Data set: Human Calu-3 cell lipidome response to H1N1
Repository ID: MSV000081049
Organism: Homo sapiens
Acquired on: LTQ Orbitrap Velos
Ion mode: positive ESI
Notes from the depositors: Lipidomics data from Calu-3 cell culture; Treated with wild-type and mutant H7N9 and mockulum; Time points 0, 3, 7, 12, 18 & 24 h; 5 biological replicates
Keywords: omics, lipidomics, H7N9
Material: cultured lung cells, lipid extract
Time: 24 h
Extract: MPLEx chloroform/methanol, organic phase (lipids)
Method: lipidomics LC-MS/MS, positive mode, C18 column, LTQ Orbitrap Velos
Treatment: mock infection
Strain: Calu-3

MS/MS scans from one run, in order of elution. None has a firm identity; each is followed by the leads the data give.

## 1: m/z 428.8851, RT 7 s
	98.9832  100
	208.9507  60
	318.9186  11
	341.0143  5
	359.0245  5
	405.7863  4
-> Reads as inorganic or metal-containing ion. Confidence 0.80.

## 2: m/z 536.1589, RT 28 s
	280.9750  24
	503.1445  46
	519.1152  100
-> Reads as siloxane background ion. A better scan would help confirm this. Confidence 0.93.

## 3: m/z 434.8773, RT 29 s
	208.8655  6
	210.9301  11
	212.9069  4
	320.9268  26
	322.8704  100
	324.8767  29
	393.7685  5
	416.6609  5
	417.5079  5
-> Reads as inorganic or metal-containing ion. Confidence 0.80.

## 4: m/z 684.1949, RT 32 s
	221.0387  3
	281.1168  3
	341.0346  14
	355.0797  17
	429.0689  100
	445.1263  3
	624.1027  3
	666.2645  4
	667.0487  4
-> Reads as siloxane background ion. A better scan would help confirm this. Confidence 0.93.

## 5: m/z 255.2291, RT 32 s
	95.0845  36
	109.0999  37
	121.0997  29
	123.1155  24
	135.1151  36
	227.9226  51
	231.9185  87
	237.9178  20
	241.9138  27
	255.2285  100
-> Formula: undetermined. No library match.

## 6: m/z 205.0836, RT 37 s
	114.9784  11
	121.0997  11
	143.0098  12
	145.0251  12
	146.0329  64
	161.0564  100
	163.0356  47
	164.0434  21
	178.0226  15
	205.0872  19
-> Mass differences fit C3H6 to 163.0356. Formula: undetermined. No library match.

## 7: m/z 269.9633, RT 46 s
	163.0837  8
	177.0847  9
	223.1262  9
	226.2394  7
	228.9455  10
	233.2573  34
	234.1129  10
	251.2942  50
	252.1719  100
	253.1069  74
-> Reads as inorganic or metal-containing ion. A better scan would help confirm this. Confidence 0.78.

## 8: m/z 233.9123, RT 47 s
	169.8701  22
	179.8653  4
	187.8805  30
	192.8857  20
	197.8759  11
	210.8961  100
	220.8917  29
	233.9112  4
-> Reads as inorganic or metal-containing ion. Confidence 0.80.
